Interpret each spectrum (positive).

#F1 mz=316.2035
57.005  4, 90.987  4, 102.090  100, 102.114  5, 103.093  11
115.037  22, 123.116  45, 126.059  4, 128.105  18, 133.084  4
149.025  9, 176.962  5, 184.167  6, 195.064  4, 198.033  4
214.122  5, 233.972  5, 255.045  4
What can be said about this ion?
Formula candidates: C16H31NO3P+, score 0.39. Observed at 2.4 min.

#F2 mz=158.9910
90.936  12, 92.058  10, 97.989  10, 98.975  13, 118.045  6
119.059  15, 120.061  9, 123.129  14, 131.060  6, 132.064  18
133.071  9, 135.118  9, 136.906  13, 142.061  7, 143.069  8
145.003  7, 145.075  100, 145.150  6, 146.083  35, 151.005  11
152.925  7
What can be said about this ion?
No annotation. Observed at 2.7 min.

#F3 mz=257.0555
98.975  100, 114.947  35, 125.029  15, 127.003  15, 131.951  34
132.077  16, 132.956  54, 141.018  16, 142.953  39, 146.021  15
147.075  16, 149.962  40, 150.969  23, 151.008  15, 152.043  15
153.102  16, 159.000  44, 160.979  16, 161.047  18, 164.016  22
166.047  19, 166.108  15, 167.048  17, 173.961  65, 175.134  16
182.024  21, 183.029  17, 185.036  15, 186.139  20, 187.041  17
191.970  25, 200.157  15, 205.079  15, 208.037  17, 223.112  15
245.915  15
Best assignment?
Mass differences fit C2H5NO2 to 182.024. Observed at 2.7 min.

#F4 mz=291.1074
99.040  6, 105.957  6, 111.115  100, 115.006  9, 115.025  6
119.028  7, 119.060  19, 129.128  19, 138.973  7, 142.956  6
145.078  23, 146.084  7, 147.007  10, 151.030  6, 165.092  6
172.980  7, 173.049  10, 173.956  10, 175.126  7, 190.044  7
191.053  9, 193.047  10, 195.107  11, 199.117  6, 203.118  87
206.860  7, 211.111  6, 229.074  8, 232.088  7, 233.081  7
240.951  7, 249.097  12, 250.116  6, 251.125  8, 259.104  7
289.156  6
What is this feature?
Mass differences fit C2H2O to 249.097. Small ions: 111.115 C8H15+. Formula candidates: C13H15N4O4+, score 0.19. Observed at 2.8 min.

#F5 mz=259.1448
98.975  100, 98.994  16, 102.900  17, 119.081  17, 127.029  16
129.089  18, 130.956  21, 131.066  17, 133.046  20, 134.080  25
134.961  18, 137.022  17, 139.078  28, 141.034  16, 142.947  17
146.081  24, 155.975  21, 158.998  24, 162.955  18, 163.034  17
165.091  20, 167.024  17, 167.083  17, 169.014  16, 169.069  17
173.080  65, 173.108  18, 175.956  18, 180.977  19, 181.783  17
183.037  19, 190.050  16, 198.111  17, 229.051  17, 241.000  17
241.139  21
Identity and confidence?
Unknown. Observed at 2.9 min.

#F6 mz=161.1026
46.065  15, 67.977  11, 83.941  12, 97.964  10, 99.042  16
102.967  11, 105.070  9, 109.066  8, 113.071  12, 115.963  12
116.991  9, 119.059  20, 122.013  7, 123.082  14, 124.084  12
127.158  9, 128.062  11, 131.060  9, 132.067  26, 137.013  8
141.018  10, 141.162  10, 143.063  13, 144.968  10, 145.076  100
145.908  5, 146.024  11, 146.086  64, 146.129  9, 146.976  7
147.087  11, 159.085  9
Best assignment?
Small ions: 46.065 C2H8N+. Observed at 3.4 min.

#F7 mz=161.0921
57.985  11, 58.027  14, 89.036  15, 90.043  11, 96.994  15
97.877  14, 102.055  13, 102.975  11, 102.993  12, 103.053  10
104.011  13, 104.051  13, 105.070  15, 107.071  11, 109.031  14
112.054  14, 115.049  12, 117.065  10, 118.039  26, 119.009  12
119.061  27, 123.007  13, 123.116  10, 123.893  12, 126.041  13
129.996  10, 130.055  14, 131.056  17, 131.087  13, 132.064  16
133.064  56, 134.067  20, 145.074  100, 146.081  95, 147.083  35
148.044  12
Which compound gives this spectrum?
Small ions: 146.081 C6H12NO3+, 132.064 C5H10NO3+, 117.065 C4H9N2O2+, 102.055 C4H8NO2+, 58.027 C2H4NO+. Observed at 4.0 min.

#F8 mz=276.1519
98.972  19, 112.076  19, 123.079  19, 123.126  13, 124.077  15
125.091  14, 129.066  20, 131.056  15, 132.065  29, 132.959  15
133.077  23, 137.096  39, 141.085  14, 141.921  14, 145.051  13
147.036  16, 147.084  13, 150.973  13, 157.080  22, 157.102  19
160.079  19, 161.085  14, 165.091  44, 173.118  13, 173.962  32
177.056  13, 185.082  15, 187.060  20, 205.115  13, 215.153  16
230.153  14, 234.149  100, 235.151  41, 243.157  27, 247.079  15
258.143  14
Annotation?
Mass differences fit H2O to 258.143. Small ions: 132.065 C5H10NO3+. Formula candidates: C11H22N3O5+, score 0.44. Observed at 4.0 min.

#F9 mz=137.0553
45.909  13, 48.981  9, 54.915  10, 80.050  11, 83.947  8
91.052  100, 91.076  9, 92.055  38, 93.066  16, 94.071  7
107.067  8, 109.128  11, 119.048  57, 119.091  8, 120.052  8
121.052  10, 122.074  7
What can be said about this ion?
Mass differences fit CO2 to 93.066. Observed at 4.4 min.

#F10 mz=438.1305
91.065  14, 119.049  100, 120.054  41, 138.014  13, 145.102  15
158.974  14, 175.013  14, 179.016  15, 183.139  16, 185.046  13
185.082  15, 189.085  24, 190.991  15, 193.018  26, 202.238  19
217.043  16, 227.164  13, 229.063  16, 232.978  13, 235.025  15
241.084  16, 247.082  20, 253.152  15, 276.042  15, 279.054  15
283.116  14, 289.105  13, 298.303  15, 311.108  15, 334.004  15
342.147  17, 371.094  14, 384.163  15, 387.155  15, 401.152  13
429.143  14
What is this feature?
Formula candidates: C19H24N3O7S+, score 0.15. Observed at 5.4 min.

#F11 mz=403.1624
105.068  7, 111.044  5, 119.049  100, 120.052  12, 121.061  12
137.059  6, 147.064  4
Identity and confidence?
Formula candidates: C24H23N2O4+, score 0.24. Observed at 5.8 min.

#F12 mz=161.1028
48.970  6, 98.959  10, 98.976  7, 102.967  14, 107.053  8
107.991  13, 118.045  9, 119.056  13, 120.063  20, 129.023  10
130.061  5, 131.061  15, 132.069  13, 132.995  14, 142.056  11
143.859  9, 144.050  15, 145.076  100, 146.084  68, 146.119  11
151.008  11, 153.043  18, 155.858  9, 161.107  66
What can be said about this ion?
Mass differences fit C3H6 to 119.056. Observed at 6.2 min.

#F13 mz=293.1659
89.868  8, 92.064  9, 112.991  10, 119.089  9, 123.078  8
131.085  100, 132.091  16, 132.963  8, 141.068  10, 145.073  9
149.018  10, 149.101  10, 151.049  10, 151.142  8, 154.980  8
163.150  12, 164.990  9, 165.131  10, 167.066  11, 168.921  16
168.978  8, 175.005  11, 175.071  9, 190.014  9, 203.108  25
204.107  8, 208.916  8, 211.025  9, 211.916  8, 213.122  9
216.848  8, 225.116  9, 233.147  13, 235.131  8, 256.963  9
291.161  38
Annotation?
Mass differences fit C2H4O2 to 233.147. Small ions: 163.150 C12H19+. Observed at 6.5 min.

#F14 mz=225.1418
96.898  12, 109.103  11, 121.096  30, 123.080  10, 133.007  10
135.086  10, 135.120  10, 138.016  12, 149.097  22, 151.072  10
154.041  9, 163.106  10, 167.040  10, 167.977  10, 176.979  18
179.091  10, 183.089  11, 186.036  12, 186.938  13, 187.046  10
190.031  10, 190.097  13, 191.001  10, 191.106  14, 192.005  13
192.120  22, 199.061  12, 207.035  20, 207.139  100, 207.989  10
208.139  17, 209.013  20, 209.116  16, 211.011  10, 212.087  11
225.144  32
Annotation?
Small ions: 163.106 C6H15N2O3+, 109.103 C8H13+. Observed at 6.7 min.

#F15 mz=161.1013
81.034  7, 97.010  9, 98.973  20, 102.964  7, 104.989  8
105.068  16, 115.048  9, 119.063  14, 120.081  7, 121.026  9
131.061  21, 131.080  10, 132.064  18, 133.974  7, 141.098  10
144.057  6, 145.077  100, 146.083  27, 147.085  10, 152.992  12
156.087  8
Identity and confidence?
Small ions: 115.048 C4H7N2O2+. Observed at 7.5 min.

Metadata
Instrument: impact
Material: sea spray aerosol
Extract: aerosol headspace collection
Method: injection 10 uL
Project: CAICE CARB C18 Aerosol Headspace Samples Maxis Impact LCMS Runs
Tags: CAICE
Accession: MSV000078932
